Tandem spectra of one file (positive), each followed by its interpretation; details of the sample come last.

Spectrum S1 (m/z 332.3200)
284.295 100 C18H38NO+ loss of CH4O2; 285.298 26; 118.086 19 C5H12NO2+; 332.315 15 C19H42NO3+ precursor; 122.080 9 C4H12NO3+; 314.304 7 C19H40NO2+ loss of H2O; 88.076 5 C4H10NO+; 315.313 5; 270.278 4 C17H36NO+ loss of C2H6O2; 252.265 4; 296.340 3; 286.300 3; 269.255 2; 104.069 2
Annotation?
Best ion formula, uncertain: C19H42NO3+. Retention time: 25.9 min.

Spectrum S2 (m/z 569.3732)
229.154 100 C11H21N2O3+; 229.118 35; 201.123 33 C9H17N2O3+; 230.157 30; 242.148 21; 342.203 19 C16H28N3O5+; 328.223 14; 470.259 11 C21H36N5O7+ loss of C6H13N; 456.317 11 C22H42N5O5+ loss of C5H7NO2; 261.162 8 C20H21+; 230.118 8 C14H16NO2+; 555.390 8; 129.102 7 C6H13N2O+; 159.089 7; 131.116 7; 551.355 7 C27H47N6O6+ loss of H2O; 216.140 7 C14H18NO+; 327.245 7 C21H31N2O+
What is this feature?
Best ion formula, uncertain: C27H49N6O7+. Retention time: 19.2 min.

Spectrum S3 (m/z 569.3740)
229.155 100 C11H21N2O3+; 229.118 41; 201.122 25 C9H17N2O3+; 242.150 12 C11H20N3O3+; 342.201 12 C16H28N3O5+; 230.157 10; 159.093 9 C10H11N2+; 555.381 9; 230.120 8; 129.101 8 C6H13N2O+; 440.324 6; 556.386 6; 456.320 5 C22H42N5O5+ loss of C5H7NO2; 202.127 4; 328.219 4; 454.300 4 C22H40N5O5+ loss of C5H9NO2; 472.269 4; 131.120 4
Annotation?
Best ion formula, uncertain: C27H49N6O7+. Retention time: 19.3 min.

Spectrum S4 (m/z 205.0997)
118.064 100 C8H8N+ loss of C3H5NO2; 146.060 68 C9H8NO+ loss of C2H5NO; 115.054 62 C9H7+ loss of C2H6N2O2; 143.071 56; 142.064 44 C10H8N+ loss of CH5NO2; 144.079 31 C10H10N+ loss of CH3NO2; 170.061 28 C11H8NO+ loss of H2O + NH3; 132.081 23 C9H10N+ loss of C2H3NO2; 119.069 22; 117.057 19; 91.055 14 C7H7+ loss of C4H6N2O2; 130.064 14 C9H8N+ loss of C2H5NO2; 131.072 14; 159.093 11 C10H11N2+ loss of CH2O2; 188.081 11; 133.089 9; 103.058 8; 119.093 8
Which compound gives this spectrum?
C11H13N2O2+; most likely C11H12N2O2 as [M+H]+. No structure assigned. Class: Indoles and derivatives. Retention time: 14.9 min.
Chance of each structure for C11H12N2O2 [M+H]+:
  Tryptophan, NC(Cc1c[nH]c2ccccc12)C(=O)O (12%)
  something else (88%)

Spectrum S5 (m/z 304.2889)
256.262 100 C16H34NO+ loss of CH4O2; 118.086 19 C5H12NO2+ loss of C12H26O; 257.266 15; 122.082 10 C4H12NO3+ loss of C13H26; 286.274 4 C17H36NO2+ loss of H2O; 104.072 3; 258.264 3; 241.219 3; 242.248 3; 88.075 2
What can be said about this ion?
Tentatively N,N-bis(2-hydroxyethyl)tridecan-1-amine oxide, CCCCCCCCCCCCC[N+]([O-])(CCO)CCO or a related isomer (C17H37NO3, [M+H]+). Class: Organonitrogen compounds. Retention time: 23.7 min.
Chance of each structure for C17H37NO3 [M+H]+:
  N,N-bis(2-hydroxyethyl)tridecan-1-amine oxide, CCCCCCCCCCCCC[N+]([O-])(CCO)CCO (67%)
  something else (33%)

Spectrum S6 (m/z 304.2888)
256.263 100 C16H34NO+ loss of CH4O2; 257.266 22; 118.086 17 C5H12NO2+ loss of C12H26O; 122.081 12 C4H12NO3+ loss of C13H26; 286.272 6 C17H36NO2+ loss of H2O; 304.286 6 C17H38NO3+ precursor; 88.075 5 C4H10NO+; 119.092 3; 104.069 3
Best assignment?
Tentatively N,N-bis(2-hydroxyethyl)tridecan-1-amine oxide, CCCCCCCCCCCCC[N+]([O-])(CCO)CCO or a related isomer (C17H37NO3, [M+H]+). Class: Organonitrogen compounds. Retention time: 23.7 min.
Chance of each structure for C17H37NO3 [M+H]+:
  N,N-bis(2-hydroxyethyl)tridecan-1-amine oxide, CCCCCCCCCCCCC[N+]([O-])(CCO)CCO (69%)
  something else (31%)

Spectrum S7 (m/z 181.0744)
124.050 100 C5H6N3O+ loss of C2H3NO; 120.085 12; 133.074 11; 103.055 10; 125.051 9; 126.965 7; 102.049 7; 130.073 7; 98.976 6; 134.025 6; 181.071 6 C7H9N4O2+ precursor; 122.034 6 C5H4N3O+ loss of C2H5NO; 128.964 5
Annotation?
Tentatively Theophylline, Cn1c(=O)c2[nH]cnc2n(C)c1=O or a related isomer (C7H8N4O2, [M+H]+). Retention time: 15.0 min.
Chance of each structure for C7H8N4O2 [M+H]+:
  Theophylline, Cn1c(=O)c2[nH]cnc2n(C)c1=O (39%)
  something else (61%)

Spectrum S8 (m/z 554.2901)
173.128 100 C8H17N2O2+; 201.122 57 C9H17N2O3+; 189.086 53 C7H13N2O4+; 161.092 34 C6H13N2O3+; 318.144 29 C16H20N3O4+; 270.144 27 C12H20N3O4+; 267.135 27; 166.086 25 C9H12NO2+; 143.081 18 C6H11N2O2+; 120.081 18 C8H10N+; 171.074 15; 129.102 14 C6H13N2O+; 116.070 13 C5H10NO2+; 288.156 12; 336.156 12 C16H22N3O5+; 319.146 11; 249.120 10; 371.190 8 C16H27N4O6+ loss of C9H13NO3
What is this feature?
C25H40N5O9+; most likely C25H39N5O9 as [M+H]+. No structure assigned. Retention time: 16.7 min.
Chance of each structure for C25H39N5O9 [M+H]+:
  CC(C)CC(NC(=O)C(N)CO)C(=O)NC(CO)C(=O)NC(C(=O)NC(Cc1ccccc1)C(=O)O)C(C)O (in silico) (7%)
  CCC(C)C(NC(=O)C(N)CO)C(=O)NC(CO)C(=O)NC(C(=O)NC(Cc1ccccc1)C(=O)O)C(C)O (in silico) (4%)
  something else (89%)

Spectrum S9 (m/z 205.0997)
118.065 100 C8H8N+ loss of C3H5NO2; 143.073 100; 142.066 61 C10H8N+ loss of CH5NO2; 144.078 57; 146.060 56 C9H8NO+ loss of C2H5NO; 117.057 52; 115.055 46 C9H7+ loss of C2H6N2O2; 91.054 43 C7H7+ loss of C4H6N2O2; 132.078 31; 170.060 31 C11H8NO+ loss of H2O + NH3; 130.065 29 C9H8N+ loss of C2H5NO2; 127.048 14 C5H7N2O2+ loss of C6H6; 159.094 13; 119.067 12; 143.967 10; 93.069 9 C7H9+ loss of C4H4N2O2; 128.050 9 C9H6N+ loss of C2H7NO2; 131.067 9
Best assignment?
[M+H]+ of C11H12N2O2; best candidate, uncertain: Tryptophan, NC(Cc1c[nH]c2ccccc12)C(=O)O. Retention time: 14.9 min.
Chance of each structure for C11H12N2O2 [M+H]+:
  Tryptophan, NC(Cc1c[nH]c2ccccc12)C(=O)O (70%)
  something else (30%)

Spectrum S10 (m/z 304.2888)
256.263 100 C16H34NO+ loss of CH4O2; 118.086 28 C5H12NO2+ loss of C12H26O; 257.266 19; 122.082 13 C4H12NO3+ loss of C13H26; 242.247 3; 286.275 3; 106.085 3; 104.070 3
What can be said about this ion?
Tentatively N,N-bis(2-hydroxyethyl)tridecan-1-amine oxide, CCCCCCCCCCCCC[N+]([O-])(CCO)CCO or a related isomer (C17H37NO3, [M+H]+). Class: Organonitrogen compounds. Retention time: 23.7 min.
Chance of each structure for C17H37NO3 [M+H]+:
  N,N-bis(2-hydroxyethyl)tridecan-1-amine oxide, CCCCCCCCCCCCC[N+]([O-])(CCO)CCO (66%)
  something else (34%)

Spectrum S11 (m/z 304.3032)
212.236 100 C14H30N+ loss of C7H8; 91.054 66 C7H7+; 304.299 20 C21H38N+ precursor; 213.240 20; 92.058 10; 256.266 8; 107.021 7; 105.064 6; 160.051 6; 137.876 6; 90.932 5; 113.060 5; 269.132 5
Identity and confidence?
Best ion formula, uncertain: C21H38N+. A better scan would help confirm this. Retention time: 26.0 min.

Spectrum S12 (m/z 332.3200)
284.294 100 C18H38NO+ loss of CH4O2; 285.296 30; 332.316 18 C19H42NO3+ precursor; 118.086 17 C5H12NO2+; 122.083 9; 314.305 5 C19H40NO2+ loss of H2O; 270.283 4; 286.304 4; 296.300 3; 253.270 3; 104.071 3; 315.302 2; 240.267 2; 288.293 2
Annotation?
Best ion formula, uncertain: C19H42NO3+. Retention time: 25.7 min.

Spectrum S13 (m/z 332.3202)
284.294 100 C18H38NO+ loss of CH4O2; 118.087 23 C5H12NO2+; 122.081 22 C4H12NO3+; 285.298 19; 332.315 13 C19H42NO3+ precursor; 314.303 9 C19H40NO2+ loss of H2O; 271.282 6; 252.265 4 C17H34N+ loss of C2H8O3; 286.304 3; 288.284 3; 135.121 3; 251.209 3; 95.086 3; 176.020 3; 270.273 3; 284.352 3; 285.950 3; 88.075 2
Best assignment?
Best ion formula, uncertain: C19H42NO3+. Retention time: 25.6 min.

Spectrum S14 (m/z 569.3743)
229.154 100 C11H21N2O3+; 229.119 28; 230.158 22; 201.123 15 C9H17N2O3+; 242.148 14 C11H20N3O3+; 328.218 12; 342.203 12 C16H28N3O5+; 470.262 11 C21H36N5O7+ loss of C6H13N; 129.102 10 C6H13N2O+; 440.322 9 C22H42N5O4+ loss of C5H7NO3; 228.171 6 C11H22N3O2+; 230.120 6; 456.320 6 C22H42N5O5+ loss of C5H7NO2; 227.175 6 C12H23N2O2+; 243.153 5; 314.208 5; 327.237 4; 343.206 4
Identity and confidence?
Best ion formula, uncertain: C27H49N6O7+. Retention time: 19.5 min.

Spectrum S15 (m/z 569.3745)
229.155 100 C11H21N2O3+; 229.118 28; 201.123 19 C9H17N2O3+; 230.157 16; 242.150 14 C11H20N3O3+; 342.202 11 C16H28N3O5+; 456.316 7 C22H42N5O5+ loss of C5H7NO2; 555.391 7; 327.241 6; 470.262 6 C21H36N5O7+ loss of C6H13N; 328.224 6; 129.101 6 C6H13N2O+; 159.093 6; 455.303 5; 359.230 5; 440.322 5 C22H42N5O4+ loss of C5H7NO3; 341.256 5; 455.806 5
What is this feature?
Best ion formula, uncertain: C27H49N6O7+. Retention time: 19.4 min.

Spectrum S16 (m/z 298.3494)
298.345 100 C20H44N+ precursor; 186.221 44 C12H28N+ loss of C8H16; 158.191 33 C10H24N+ loss of C10H20; 187.223 9; 121.072 7; 141.070 6; 184.206 6 C12H26N+ loss of C8H18; 165.001 5; 247.079 5; 105.037 5; 181.014 5; 185.207 5; 187.069 5; 234.993 5; 231.846 4; 159.190 4
Best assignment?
Best ion formula, uncertain: C20H44N+. Class: Organonitrogen compounds. A better scan would help confirm this. Retention time: 27.2 min.

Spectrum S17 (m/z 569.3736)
229.155 100 C11H21N2O3+; 229.118 29; 201.122 20 C9H17N2O3+; 230.156 15; 342.204 13 C16H28N3O5+; 456.315 9 C22H42N5O5+ loss of C5H7NO2; 242.150 9; 470.260 8 C21H36N5O7+ loss of C6H13N; 555.385 8; 440.324 8 C22H42N5O4+ loss of C5H7NO3; 469.310 5; 129.103 5 C6H13N2O+; 327.233 5; 227.171 5; 328.227 4 C21H30NO2+; 228.171 4; 343.203 4; 230.125 4
Identity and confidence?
Best ion formula, uncertain: C27H49N6O7+. Retention time: 19.3 min.

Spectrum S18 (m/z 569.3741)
229.155 100 C11H21N2O3+; 229.118 30; 201.124 18 C9H17N2O3+; 230.157 14; 342.203 14 C16H28N3O5+; 242.150 10 C11H20N3O3+; 440.322 8 C22H42N5O4+ loss of C5H7NO3; 456.315 7 C22H42N5O5+ loss of C5H7NO2; 555.384 6; 328.224 5; 470.263 5 C21H36N5O7+ loss of C6H13N; 441.325 4; 129.101 4 C6H13N2O+; 455.307 4; 202.126 4; 359.228 4; 230.119 4; 256.162 4
What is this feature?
Best ion formula, uncertain: C27H49N6O7+. Retention time: 19.4 min.

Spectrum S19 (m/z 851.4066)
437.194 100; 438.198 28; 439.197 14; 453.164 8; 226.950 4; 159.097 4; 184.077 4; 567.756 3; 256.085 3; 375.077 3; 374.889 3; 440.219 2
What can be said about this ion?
Best ion formula, uncertain: C48H60NaO12+. Retention time: 28.3 min.

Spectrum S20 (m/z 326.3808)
326.377 100 C22H48N+ precursor; 186.221 53 C12H28N+ loss of C10H20; 187.225 12; 171.024 6; 134.946 6; 98.980 5; 119.083 5; 142.082 5; 153.037 5; 157.993 5; 200.091 5; 184.205 4 C12H26N+ loss of C10H22
Annotation?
Tentatively Didecyl-dimethylammonium, CCCCCCCCCC[N+](C)(C)CCCCCCCCCC or a related isomer (C22H48N, [M]+). A better scan would help confirm this. Retention time: 28.9 min.
Chance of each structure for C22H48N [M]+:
  Didecyl-dimethylammonium, CCCCCCCCCC[N+](C)(C)CCCCCCCCCC (31%)
  something else (69%)

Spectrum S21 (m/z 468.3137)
184.074 100; 104.106 27 C5H14NO+; 124.998 10 C2H6O4P+; 258.117 9; 285.239 7 C17H33O3+ loss of C5H14NO4P; 211.215 7; 209.010 6; 155.013 6; 209.767 6; 235.078 6; 124.859 6; 199.043 6; 312.026 6; 111.115 5 C8H15+; 333.228 5; 366.826 5; 452.314 5; 198.020 5
Identity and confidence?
Best ion formula, uncertain: C22H47NO7P+. A better scan would help confirm this. Retention time: 28.9 min.

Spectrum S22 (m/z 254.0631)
108.044 100 C6H6NO+ loss of C4H6N2O2S; 156.012 28 C6H6NO2S+ loss of C4H6N2O; 93.055 27; 146.070 26 C8H8N3+ loss of C2H4O3S; 160.089 21; 99.056 19 C4H7N2O+ loss of C6H5NO2S; 148.113 15; 120.082 14 C8H10N+ loss of C2H2N2O3S; 147.078 13; 92.049 12 C6H6N+ loss of C4H6N2O3S; 135.105 10; 121.078 10 C7H9N2+ loss of C3H3NO3S; 56.045 9; 142.067 8 C7H12NS+ loss of C3N2O3; 154.010 8; 156.042 8; 208.039 8; 141.104 8
Identity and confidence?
Best ion formula, uncertain: C10H12N3O3S+. Retention time: 17.6 min.

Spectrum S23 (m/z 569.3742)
229.154 100 C11H21N2O3+; 229.118 29; 230.158 19; 201.123 16 C9H17N2O3+; 342.200 14; 470.262 13 C21H36N5O7+ loss of C6H13N; 215.138 9 C10H19N2O3+; 230.122 8; 455.313 8; 242.147 8; 359.227 7; 328.225 7; 456.322 7; 440.316 6; 327.241 6; 555.378 6; 159.089 6 C10H11N2+; 329.226 5
What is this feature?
Best ion formula, uncertain: C27H49N6O7+. Retention time: 19.3 min.

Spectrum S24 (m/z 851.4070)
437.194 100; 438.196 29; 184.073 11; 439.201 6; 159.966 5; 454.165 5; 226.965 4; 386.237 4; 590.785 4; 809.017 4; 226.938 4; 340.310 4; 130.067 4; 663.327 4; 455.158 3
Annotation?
Best ion formula, uncertain: C48H60NaO12+. Retention time: 28.2 min.
Chance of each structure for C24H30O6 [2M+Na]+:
  Eplerenone, COC(=O)C1CC2=CC(=O)CCC2(C)C23OC2CC2(C)C(CCC24CCC(=O)O4)C13 (30%)
  something else (70%)

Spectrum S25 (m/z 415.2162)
119.085 100 C9H11+; 267.128 15 C14H20ClN2O+ loss of C10H12O; 135.080 14 C9H11O+; 120.089 11; 91.055 10 C7H7+; 107.085 10 C8H11+; 103.055 7 C8H7+; 297.280 7; 118.977 7; 115.037 6; 155.108 6 C9H15O2+; 163.114 6; 110.072 6; 133.084 6; 298.282 6; 108.052 5; 111.044 5 C6H7O2+; 107.048 5 C7H7O+
Which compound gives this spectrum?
Best ion formula, uncertain: C24H32ClN2O2+. Retention time: 28.0 min.

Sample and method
Organism: Homo sapiens
Acquired on: maXis
Clinical group: cystic fibrosis
Material: sputum
Method: maXis instrument, HPLC
Project: CF sputum HPLC CF v non-CF maxis
Repository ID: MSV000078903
